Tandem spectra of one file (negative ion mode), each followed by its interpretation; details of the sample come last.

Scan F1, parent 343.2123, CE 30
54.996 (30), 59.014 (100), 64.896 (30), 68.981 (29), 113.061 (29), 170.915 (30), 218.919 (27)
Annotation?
Best ion formula, uncertain: C18H31O6-. The spectrum may be mixed. Retention time: 1.4 min.

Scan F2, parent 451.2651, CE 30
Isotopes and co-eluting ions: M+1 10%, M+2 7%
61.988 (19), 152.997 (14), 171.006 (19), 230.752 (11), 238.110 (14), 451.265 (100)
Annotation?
Best ion formula, uncertain: C21H41NO7P-. The selected precursor is its M+1 isotope peak. Retention time: 1.5 min.

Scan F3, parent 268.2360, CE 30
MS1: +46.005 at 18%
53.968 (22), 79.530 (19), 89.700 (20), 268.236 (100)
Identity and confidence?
Best ion formula, uncertain: C17H31O2-. The selected precursor is its M+1 isotope peak. Retention time: 1.5 min.

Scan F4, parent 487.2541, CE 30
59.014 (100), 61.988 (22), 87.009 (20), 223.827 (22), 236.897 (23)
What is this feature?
Best ion formula, uncertain: C24H39O10-. Confidence 0.51. The spectrum may be mixed. Retention time: 1.4 min.
Peak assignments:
87.009 C3H3O3-
59.014 C2H3O2-

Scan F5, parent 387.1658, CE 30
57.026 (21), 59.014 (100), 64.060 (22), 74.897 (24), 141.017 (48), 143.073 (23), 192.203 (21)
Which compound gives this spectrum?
Best ion formula, uncertain: C18H27O9-. A better scan would help confirm this. The spectrum may be mixed. Retention time: 1.5 min.

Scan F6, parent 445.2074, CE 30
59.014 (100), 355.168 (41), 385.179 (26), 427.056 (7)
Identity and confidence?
Best ion formula, uncertain: C21H33O10-. This ion alone may not settle the call. Confidence 0.83. The spectrum may be mixed. Retention time: 1.3 min.
Peak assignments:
59.014 C2H3O2-

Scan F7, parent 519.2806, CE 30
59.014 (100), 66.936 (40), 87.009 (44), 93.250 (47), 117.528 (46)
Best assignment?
Best ion formula, uncertain: C25H43O11-. This ion alone may not settle the call. Confidence 0.52. The spectrum may be mixed. Retention time: 1.5 min.
Peak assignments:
87.009 C3H3O3-
59.014 C2H3O2-

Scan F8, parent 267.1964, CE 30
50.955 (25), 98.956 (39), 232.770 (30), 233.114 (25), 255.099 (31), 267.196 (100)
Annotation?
Best ion formula, uncertain: C16H27O3-. This ion alone may not settle the call. The spectrum may be mixed. Retention time: 1.4 min.

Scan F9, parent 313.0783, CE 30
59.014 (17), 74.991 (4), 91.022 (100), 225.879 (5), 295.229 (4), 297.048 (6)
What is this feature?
Formula candidates: C11H21O6S2- 0.32. The spectrum may be mixed. Retention time: 1.5 min.

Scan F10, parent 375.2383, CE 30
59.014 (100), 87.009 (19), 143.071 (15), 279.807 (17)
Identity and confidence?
Best ion formula, uncertain: C19H35O7-. Confidence 0.85. The spectrum may be mixed. Retention time: 1.6 min.
Peak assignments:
143.071 C7H11O3-
87.009 C3H3O3-
59.014 C2H3O2-

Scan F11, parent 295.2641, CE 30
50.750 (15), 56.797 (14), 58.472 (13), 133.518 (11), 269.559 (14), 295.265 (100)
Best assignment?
Best ion formula, uncertain: C19H35O2-. A better scan would help confirm this. The spectrum may be mixed. Retention time: 1.6 min.

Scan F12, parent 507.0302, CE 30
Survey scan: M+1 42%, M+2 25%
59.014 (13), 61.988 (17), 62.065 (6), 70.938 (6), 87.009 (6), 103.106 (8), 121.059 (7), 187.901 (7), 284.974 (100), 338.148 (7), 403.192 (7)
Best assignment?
No annotation. Retention time: 1.6 min.

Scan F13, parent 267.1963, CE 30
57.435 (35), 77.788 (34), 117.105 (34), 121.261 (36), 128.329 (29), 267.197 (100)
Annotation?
Best ion formula, uncertain: C16H27O3-. This ion alone may not settle the call. The spectrum may be mixed. Retention time: 1.6 min.

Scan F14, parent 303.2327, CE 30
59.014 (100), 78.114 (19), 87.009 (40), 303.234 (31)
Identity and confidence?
Best ion formula, uncertain: C20H31O2-. A better scan would help confirm this. Confidence 0.85. The spectrum may be mixed. Retention time: 1.4 min.
Peak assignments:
303.234 precursor
59.014 C2H3O2-

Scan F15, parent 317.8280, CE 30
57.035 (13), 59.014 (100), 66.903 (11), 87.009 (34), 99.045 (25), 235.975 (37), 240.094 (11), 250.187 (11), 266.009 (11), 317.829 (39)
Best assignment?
No annotation. The spectrum may be mixed. Retention time: 1.3 min.

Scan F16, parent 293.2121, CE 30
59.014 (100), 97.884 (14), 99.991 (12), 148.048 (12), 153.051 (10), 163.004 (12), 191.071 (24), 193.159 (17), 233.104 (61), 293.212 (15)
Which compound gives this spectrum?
Best ion formula, uncertain: C18H29O3-. A better scan would help confirm this. The spectrum may be mixed. Retention time: 1.5 min.

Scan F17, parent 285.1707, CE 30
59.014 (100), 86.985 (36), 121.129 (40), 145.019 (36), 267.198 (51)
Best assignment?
Best ion formula, uncertain: C15H25O5-. A better scan would help confirm this. The spectrum may be mixed. Retention time: 1.6 min.

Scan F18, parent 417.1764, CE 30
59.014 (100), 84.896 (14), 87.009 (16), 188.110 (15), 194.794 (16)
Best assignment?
Best ion formula, uncertain: C19H29O10-. A better scan would help confirm this. Confidence 0.90. The spectrum may be mixed. Retention time: 1.6 min.
Peak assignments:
87.009 C3H3O3-
59.014 C2H3O2-

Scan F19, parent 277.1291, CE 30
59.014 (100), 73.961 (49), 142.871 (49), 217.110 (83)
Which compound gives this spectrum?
The ion is C12H21O7-. A better scan would help confirm this. The spectrum may be mixed. Retention time: 1.6 min.

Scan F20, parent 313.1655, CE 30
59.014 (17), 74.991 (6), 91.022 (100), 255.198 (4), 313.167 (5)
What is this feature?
Best ion formula, uncertain: C16H25O6-. This ion alone may not settle the call. Much of the strong signal is not assigned to this ion. The spectrum may be mixed. Retention time: 1.6 min.

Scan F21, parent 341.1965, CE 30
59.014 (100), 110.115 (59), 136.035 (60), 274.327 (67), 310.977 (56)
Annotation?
Best ion formula, uncertain: C18H29O6-. The spectrum may be mixed. Retention time: 1.6 min.

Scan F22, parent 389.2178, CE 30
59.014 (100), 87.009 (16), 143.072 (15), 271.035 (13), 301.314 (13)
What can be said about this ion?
Best ion formula, uncertain: C19H33O8-. Confidence 0.79. The spectrum may be mixed. Retention time: 1.4 min.
Peak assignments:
143.072 C7H11O3-
87.009 C3H3O3-
59.014 C2H3O2-

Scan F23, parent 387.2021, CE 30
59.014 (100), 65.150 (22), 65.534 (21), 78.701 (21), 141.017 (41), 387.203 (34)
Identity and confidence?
The ion is C19H31O8-. A better scan would help confirm this. The spectrum may be mixed. Retention time: 1.7 min.

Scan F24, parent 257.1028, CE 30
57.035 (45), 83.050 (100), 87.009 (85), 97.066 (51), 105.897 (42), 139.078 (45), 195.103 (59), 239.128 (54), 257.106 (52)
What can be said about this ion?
Best ion formula, uncertain: C12H17O6-. Confidence 0.65. The spectrum may be mixed. Retention time: 1.6 min.
Structure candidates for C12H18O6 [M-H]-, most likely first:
6,7-dioxododecanedioic acid, O=C(O)CCCCC(=O)C(=O)CCCCC(=O)O (0.16)
none of these (0.84)
Peak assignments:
195.103 C11H15O3- loss of CH2O3
97.066 C6H9O-
87.009 C3H3O3-
83.050 C5H7O-
57.035 C3H5O-

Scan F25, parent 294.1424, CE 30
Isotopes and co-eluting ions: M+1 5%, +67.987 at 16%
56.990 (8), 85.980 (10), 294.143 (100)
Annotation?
The ion is C16H21O5-. The selected precursor is its M+1 isotope peak. Retention time: 1.5 min.

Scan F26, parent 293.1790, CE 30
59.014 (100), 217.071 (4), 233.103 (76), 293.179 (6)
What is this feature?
Likely magnesium adduct ion: MgC16H29OS-. Confidence 0.56. The spectrum may be mixed. Retention time: 1.4 min.

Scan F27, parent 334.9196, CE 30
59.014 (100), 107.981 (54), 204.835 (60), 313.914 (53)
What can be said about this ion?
Likely inorganic or metal-containing ion. Confidence 0.65. The spectrum may be mixed. Retention time: 1.5 min.

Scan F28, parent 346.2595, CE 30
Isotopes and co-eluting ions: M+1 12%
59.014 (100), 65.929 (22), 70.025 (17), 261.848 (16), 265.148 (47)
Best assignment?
Best ion formula, uncertain: C18H36NO5-. Retention time: 1.4 min.

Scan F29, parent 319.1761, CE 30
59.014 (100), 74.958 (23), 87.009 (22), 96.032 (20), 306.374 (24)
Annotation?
Best ion formula, uncertain: C15H27O7-. Confidence 0.75. The spectrum may be mixed. Retention time: 1.3 min.
Peak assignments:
87.009 C3H3O3-
59.014 C2H3O2-

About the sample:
Source: Caenorhabditis elegans
Acquired on: Thermo Orbitrap ID-X Tribrid
Material: whole worms (day 1 adults)
Method: negative mode lipidomics, C18
Genotype: wild type
Medium: NGM plates with OP50, 51 mM NaCl
Time: day 1 adult
This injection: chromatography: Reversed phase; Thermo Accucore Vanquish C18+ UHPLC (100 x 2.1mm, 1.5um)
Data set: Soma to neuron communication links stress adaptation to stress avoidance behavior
